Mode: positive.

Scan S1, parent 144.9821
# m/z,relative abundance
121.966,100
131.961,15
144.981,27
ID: Reads as inorganic or metal-containing ion. Estimated probability 0.80. tR 14.0 min.

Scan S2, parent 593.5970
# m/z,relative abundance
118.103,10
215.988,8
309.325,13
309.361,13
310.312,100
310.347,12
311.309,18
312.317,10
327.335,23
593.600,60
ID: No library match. Tentative formulas, best first: C38H77N2O2+, score 0.46. tR 14.0 min.

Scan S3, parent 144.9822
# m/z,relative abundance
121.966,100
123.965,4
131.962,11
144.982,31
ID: Reads as inorganic or metal-containing ion. Estimated probability 0.80. tR 14.1 min.

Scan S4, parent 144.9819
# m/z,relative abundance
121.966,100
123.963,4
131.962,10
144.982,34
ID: Reads as inorganic or metal-containing ion. Estimated probability 0.80. tR 14.1 min.

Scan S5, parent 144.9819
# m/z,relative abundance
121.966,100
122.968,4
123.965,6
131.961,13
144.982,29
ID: Reads as inorganic or metal-containing ion. Estimated probability 0.80. tR 14.0 min.

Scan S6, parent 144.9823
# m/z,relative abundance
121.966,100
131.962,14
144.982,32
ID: Reads as inorganic or metal-containing ion. Estimated probability 0.80. tR 13.9 min.

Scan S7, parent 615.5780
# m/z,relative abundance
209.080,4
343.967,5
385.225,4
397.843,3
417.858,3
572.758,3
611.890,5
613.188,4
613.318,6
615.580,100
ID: The ion is C38H76N2NaO2+. This ion alone may not settle the call. tR 14.0 min.

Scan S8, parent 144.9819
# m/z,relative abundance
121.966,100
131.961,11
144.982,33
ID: Reads as inorganic or metal-containing ion. Estimated probability 0.80. tR 14.0 min.

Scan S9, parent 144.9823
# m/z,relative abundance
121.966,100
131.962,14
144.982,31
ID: Reads as inorganic or metal-containing ion. Estimated probability 0.80. tR 13.9 min.

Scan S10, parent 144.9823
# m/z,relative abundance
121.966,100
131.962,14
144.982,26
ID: Reads as inorganic or metal-containing ion. Estimated probability 0.80. tR 14.1 min.

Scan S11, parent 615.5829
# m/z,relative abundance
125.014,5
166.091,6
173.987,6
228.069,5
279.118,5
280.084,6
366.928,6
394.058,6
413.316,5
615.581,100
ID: The ion is C38H76N2NaO2+. This ion alone may not settle the call. tR 14.0 min.

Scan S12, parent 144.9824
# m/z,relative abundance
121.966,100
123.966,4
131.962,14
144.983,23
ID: Reads as inorganic or metal-containing ion. Estimated probability 0.80. tR 14.1 min.

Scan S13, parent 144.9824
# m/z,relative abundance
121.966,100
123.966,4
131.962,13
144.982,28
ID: Reads as inorganic or metal-containing ion. Estimated probability 0.80. tR 14.2 min.

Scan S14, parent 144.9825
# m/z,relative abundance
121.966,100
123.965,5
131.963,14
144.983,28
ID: Reads as inorganic or metal-containing ion. Estimated probability 0.80. tR 14.2 min.

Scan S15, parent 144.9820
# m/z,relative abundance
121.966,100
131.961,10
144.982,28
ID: Reads as inorganic or metal-containing ion. Estimated probability 0.80. tR 13.9 min.

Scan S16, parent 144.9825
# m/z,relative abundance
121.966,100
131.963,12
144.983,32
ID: Reads as inorganic or metal-containing ion. Estimated probability 0.80. tR 14.2 min.

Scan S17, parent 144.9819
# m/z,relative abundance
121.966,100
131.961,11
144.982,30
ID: Reads as inorganic or metal-containing ion. Estimated probability 0.80. tR 14.1 min.

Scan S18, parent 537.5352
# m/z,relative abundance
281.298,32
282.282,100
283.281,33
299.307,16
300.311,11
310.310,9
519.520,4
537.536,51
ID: The ion is C34H69N2O2+. A better scan would help confirm this. tR 14.2 min.

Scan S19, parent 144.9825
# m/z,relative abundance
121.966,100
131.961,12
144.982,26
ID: Reads as inorganic or metal-containing ion. Estimated probability 0.80. tR 14.2 min.

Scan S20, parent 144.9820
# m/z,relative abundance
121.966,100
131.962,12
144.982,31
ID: Reads as inorganic or metal-containing ion. Estimated probability 0.80. tR 14.0 min.

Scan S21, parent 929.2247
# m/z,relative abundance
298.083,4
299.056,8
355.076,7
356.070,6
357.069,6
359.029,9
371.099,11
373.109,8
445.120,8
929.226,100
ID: Reads as siloxane background ion. A better scan would help confirm this. Estimated probability 0.93. tR 14.1 min.

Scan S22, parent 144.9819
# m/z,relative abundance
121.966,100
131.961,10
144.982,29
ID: Reads as inorganic or metal-containing ion. Estimated probability 0.80. tR 14.2 min.

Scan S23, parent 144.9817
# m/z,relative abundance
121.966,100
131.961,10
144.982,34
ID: Reads as inorganic or metal-containing ion. Estimated probability 0.80. tR 14.1 min.

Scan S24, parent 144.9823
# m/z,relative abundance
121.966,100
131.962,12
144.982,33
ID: Reads as inorganic or metal-containing ion. Estimated probability 0.80. tR 14.1 min.

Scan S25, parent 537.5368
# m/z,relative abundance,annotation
281.299,23,
282.237,5,
282.279,100,C18H36NO+
283.280,18,
299.306,14,C18H39N2O+
537.530,25,C34H69N2O2+ precursor
ID: [M+H]+ of C34H68N2O2; a weak lead is N-[2-(hexadecanoylamino)ethyl]hexadecanamide, CCCCCCCCCCCCCCCC(=O)NCCNC(=O)CCCCCCCCCCCCCCC or something close to it. Likely class: Fatty Acyls. A better scan would help confirm this. Estimated probability 0.59. tR 14.2 min.
Chance of each structure for C34H68N2O2 [M+H]+: 59% N-[2-(hexadecanoylamino)ethyl]hexadecanamide, CCCCCCCCCCCCCCCC(=O)NCCNC(=O)CCCCCCCCCCCCCCC; 41% none of these

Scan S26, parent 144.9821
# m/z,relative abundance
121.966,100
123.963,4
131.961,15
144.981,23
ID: Reads as inorganic or metal-containing ion. Estimated probability 0.80. tR 14.0 min.

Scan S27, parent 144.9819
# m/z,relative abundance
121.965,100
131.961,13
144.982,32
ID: Reads as inorganic or metal-containing ion. Estimated probability 0.80. tR 13.9 min.

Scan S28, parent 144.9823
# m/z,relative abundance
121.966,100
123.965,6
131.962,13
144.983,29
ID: Reads as inorganic or metal-containing ion. Estimated probability 0.80. tR 14.2 min.

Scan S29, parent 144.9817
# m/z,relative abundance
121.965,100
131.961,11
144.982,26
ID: Reads as inorganic or metal-containing ion. Estimated probability 0.80. tR 14.1 min.

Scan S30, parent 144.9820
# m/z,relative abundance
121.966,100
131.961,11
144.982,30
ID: Reads as inorganic or metal-containing ion. Estimated probability 0.80. tR 14.0 min.

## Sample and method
Species: Citrus sinensis
Mass spectrometer: maXis 4G
Run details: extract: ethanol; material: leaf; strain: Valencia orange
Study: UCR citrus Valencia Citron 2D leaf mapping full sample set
